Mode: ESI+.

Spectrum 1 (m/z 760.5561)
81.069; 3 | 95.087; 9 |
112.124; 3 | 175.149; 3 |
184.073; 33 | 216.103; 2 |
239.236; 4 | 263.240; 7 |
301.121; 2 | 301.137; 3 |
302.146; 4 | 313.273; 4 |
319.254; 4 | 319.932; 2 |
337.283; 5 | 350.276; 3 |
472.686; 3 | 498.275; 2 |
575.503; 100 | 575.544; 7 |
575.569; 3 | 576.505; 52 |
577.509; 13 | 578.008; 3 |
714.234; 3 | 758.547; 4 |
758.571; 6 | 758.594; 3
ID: Probably PS O-35:2, C41H78NO9P, as [M+H]+. (p = 0.73). Retention time: 867 s.
Peak assignments: 95.087 C7H11+ | 184.073 C5H15NO4P+ | 239.236 C16H31O+ | 263.240 C18H31O+ | 575.503 C37H67O4+ (loss of C4H12NO5P) | 575.544 C38H71O3+ (loss of C3H8NO6P)

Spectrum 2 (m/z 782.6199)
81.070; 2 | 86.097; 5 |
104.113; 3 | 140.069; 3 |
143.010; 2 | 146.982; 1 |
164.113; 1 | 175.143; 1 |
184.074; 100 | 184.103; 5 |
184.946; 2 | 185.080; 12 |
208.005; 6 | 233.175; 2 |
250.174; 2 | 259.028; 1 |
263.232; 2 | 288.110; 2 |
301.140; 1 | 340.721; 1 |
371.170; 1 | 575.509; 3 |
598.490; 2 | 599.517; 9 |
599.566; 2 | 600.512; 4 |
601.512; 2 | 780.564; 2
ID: Ion C45H85NO7P+, likely [M+H]+ of C45H84NO7P; structure open. This scan alone may not settle the call. (p = 0.72). Retention time: 873 s.
Peak assignments: 86.097 C5H12N+ | 184.074 C5H15NO4P+ | 185.080 C9H13O4+

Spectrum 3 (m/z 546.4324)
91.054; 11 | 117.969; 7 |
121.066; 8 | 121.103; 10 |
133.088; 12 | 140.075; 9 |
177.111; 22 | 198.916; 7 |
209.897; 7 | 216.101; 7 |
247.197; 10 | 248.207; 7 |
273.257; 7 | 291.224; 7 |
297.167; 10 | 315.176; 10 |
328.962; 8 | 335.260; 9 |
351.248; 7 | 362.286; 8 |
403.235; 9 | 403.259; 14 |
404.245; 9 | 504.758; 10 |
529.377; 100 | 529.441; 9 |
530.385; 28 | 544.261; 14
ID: By mass alone: 121.103 C9H13+. No formula scored well. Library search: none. Retention time: 875 s.

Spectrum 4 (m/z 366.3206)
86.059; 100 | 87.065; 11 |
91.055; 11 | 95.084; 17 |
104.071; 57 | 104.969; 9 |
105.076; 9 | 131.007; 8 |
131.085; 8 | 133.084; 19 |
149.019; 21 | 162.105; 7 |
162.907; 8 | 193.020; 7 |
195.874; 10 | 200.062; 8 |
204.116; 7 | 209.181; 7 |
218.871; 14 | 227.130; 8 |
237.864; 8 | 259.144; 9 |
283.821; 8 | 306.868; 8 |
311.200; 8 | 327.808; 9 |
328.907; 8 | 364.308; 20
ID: By mass alone: 104.071 C4H10NO2+, 86.059 C4H8NO+. No formula scored well. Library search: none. Retention time: 876 s.

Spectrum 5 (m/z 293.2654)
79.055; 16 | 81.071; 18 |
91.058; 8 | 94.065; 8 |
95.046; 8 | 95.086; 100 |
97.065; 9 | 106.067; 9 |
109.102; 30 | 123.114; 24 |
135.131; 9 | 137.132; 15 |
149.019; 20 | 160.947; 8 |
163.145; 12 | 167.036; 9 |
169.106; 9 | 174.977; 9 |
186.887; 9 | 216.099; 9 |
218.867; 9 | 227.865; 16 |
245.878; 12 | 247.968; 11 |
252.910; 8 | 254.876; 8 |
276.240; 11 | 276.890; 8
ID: By mass alone: 81.071 C6H9+. No formula scored well. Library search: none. Retention time: 886 s.

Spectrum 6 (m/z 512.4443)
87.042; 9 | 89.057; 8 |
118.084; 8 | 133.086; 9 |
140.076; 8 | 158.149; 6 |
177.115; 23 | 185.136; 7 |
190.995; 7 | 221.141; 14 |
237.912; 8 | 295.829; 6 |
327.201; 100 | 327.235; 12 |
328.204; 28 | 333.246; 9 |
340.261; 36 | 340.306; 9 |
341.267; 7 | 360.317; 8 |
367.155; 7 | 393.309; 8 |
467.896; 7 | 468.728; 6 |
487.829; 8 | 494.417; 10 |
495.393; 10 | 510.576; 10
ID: Best ion formula, uncertain: C34H58NO2+. This scan alone may not settle the call. Much of the strong signal is not assigned to this ion. Retention time: 887 s.

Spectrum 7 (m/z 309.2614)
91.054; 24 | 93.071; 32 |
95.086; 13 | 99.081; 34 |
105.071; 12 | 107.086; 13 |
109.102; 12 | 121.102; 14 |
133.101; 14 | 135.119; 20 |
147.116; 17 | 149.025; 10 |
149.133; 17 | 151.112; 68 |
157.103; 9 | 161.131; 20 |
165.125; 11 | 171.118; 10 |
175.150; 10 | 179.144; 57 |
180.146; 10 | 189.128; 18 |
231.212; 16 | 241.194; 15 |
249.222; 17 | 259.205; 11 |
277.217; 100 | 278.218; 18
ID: Precursor loses C5H8 to 241.194, C6H6 to 231.212. By mass alone: 121.102 C9H13+, 107.086 C8H11+, 93.071 C7H9+. No formula scored well. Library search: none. Retention time: 898 s.

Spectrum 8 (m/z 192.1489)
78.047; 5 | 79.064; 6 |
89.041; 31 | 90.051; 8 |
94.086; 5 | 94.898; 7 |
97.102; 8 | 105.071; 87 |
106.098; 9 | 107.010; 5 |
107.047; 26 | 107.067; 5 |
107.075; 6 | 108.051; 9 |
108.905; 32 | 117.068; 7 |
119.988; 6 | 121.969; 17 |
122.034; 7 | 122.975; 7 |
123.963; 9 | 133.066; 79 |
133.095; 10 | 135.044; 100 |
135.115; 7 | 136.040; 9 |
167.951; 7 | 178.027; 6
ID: By mass alone: 97.102 C7H13+. No formula scored well. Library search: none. Retention time: 903 s.

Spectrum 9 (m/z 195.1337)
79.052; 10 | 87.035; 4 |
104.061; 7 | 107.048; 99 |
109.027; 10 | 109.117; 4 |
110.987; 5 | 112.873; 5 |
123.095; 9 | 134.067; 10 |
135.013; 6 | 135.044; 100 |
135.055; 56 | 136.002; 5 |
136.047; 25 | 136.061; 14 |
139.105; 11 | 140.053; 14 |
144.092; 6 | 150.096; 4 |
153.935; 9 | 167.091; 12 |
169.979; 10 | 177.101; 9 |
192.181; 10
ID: Best ion formula, uncertain: C10H16N3O+. The selected precursor is its M+1 isotope peak. Retention time: 909 s.

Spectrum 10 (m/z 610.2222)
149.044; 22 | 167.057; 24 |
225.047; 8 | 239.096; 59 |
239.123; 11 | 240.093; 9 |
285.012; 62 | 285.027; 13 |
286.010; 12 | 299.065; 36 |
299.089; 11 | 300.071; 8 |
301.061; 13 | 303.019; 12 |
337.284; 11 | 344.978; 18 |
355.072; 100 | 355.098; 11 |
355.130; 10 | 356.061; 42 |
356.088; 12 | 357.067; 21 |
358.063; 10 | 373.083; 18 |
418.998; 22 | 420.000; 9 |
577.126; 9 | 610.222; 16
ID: Likely siloxane background ion. (p = 0.95). Retention time: 912 s.

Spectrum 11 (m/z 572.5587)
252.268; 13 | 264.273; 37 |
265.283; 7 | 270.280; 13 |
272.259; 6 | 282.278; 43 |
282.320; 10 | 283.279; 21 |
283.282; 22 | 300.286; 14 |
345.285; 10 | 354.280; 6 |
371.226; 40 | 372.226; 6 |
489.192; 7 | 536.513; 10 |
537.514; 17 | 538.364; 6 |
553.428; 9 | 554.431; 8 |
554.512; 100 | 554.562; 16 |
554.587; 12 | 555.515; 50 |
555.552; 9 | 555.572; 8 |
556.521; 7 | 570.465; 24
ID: Precursor loses H2O + NH3 to 537.514. No formula scored well. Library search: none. Retention time: 918 s.

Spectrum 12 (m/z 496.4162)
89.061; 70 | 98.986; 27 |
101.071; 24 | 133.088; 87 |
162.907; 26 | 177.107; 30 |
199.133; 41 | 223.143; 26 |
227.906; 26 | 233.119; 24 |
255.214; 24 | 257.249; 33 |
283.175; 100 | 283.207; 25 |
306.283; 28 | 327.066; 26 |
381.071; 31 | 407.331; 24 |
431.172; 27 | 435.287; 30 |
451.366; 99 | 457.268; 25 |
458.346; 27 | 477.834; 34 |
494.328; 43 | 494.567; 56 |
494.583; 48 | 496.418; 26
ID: By mass alone: 101.071 C4H9N2O+, 89.061 C4H9O2+. Commonly read as 89.061 (polyethylene glycol unit), though other structures fit. No formula scored well. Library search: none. Retention time: 919 s.

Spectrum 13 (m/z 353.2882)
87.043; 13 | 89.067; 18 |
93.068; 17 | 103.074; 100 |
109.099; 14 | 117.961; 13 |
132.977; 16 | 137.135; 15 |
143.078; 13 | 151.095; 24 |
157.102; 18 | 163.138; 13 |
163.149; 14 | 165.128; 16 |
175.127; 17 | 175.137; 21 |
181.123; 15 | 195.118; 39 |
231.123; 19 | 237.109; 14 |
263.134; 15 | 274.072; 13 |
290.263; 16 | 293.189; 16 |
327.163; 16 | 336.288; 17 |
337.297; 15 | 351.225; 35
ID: By mass alone: 163.149 C12H19+, 87.043 C4H7O2+. No formula scored well. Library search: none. Retention time: 920 s.

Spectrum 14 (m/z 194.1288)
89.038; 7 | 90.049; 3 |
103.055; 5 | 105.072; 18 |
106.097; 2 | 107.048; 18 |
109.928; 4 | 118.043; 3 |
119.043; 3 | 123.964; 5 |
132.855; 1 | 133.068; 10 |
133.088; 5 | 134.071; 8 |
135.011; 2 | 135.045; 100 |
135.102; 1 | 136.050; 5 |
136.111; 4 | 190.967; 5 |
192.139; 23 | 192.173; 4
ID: Best ion formula, uncertain: C10H16N3O+. This scan alone may not settle the call. Much of the strong signal is not assigned to this ion. Retention time: 923 s.

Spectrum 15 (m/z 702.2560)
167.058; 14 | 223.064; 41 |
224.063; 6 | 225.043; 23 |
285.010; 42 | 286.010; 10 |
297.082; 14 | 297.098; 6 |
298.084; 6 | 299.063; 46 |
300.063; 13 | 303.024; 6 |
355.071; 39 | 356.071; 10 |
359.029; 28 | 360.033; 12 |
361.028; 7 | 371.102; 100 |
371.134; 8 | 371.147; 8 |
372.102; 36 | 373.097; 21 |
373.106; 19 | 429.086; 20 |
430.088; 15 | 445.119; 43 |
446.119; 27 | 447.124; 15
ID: Likely siloxane background ion. (p = 0.95). Retention time: 928 s.

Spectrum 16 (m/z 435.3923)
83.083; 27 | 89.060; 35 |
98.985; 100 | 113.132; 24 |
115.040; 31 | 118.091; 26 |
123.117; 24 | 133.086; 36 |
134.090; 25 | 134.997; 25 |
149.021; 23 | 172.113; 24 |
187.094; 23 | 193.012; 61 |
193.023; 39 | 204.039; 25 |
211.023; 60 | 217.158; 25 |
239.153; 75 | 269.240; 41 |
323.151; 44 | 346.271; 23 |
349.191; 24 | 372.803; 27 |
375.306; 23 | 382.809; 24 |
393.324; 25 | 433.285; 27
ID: By mass alone: 113.132 C8H17+, 89.060 C4H9O2+. Commonly read as 89.060 (polyethylene glycol unit), though other structures fit. No formula scored well. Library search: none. Retention time: 929 s.

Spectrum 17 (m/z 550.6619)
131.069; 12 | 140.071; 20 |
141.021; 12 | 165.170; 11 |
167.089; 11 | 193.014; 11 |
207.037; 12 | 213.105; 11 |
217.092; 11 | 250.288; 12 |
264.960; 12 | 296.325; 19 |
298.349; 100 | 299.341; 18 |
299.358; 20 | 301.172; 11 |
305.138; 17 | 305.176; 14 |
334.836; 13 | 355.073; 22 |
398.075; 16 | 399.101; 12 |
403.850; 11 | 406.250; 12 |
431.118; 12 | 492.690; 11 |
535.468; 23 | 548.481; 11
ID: Likely siloxane background ion. This scan alone may not settle the call. (p = 0.93). Retention time: 931 s.

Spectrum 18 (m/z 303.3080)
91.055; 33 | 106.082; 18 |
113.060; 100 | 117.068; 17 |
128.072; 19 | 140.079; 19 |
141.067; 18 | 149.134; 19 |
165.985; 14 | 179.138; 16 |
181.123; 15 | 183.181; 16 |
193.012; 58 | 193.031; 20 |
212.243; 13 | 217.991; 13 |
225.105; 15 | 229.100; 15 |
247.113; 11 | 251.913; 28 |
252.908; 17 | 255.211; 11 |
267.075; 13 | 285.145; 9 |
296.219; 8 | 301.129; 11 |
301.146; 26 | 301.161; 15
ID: Precursor loses C3H9NO2 to 212.243. By mass alone: 149.134 C11H17+. No formula scored well. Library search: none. Retention time: 941 s.

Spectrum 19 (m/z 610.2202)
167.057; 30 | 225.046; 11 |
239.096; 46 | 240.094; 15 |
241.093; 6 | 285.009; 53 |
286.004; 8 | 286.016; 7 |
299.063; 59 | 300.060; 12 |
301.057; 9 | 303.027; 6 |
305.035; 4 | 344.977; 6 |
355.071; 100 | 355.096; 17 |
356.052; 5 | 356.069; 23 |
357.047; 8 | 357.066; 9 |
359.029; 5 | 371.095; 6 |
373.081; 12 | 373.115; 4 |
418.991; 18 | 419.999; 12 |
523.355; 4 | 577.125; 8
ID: Likely siloxane background ion. (p = 0.95). Retention time: 943 s.
